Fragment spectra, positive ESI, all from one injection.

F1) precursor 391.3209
x 54.025 | abundance 4.49
x 57.924 | abundance 4.51
x 69.070 | abundance 5.38 | annotation C5H9+
x 116.111 | abundance 6.00
x 123.080 | abundance 16.02 | annotation C8H11O+
x 179.143 | abundance 47.00 | annotation C12H19O+
x 183.834 | abundance 5.55
x 391.321 | abundance 100.00 | annotation C25H43O3+ precursor
What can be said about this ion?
Tentative composition C25H43O3+. It comes off at 561 s.

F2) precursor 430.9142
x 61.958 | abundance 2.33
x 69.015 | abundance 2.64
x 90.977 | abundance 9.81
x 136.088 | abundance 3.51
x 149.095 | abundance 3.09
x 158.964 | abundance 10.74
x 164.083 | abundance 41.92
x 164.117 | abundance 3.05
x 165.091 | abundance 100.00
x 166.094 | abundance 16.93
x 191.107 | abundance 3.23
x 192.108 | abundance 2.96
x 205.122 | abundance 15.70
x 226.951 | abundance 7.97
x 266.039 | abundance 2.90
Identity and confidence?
Likely salt cluster ion: C6O6F9Na4+. This scan alone may not settle the call. It comes off at 608 s.

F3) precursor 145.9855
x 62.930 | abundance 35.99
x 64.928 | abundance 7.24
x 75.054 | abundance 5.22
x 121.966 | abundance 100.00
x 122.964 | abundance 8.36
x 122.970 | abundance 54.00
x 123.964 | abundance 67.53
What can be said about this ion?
Reads as inorganic or metal-containing ion. It comes off at 610 s.

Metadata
Source given for the study: environmental samples
Mass spectrometer: Q Exactive
Study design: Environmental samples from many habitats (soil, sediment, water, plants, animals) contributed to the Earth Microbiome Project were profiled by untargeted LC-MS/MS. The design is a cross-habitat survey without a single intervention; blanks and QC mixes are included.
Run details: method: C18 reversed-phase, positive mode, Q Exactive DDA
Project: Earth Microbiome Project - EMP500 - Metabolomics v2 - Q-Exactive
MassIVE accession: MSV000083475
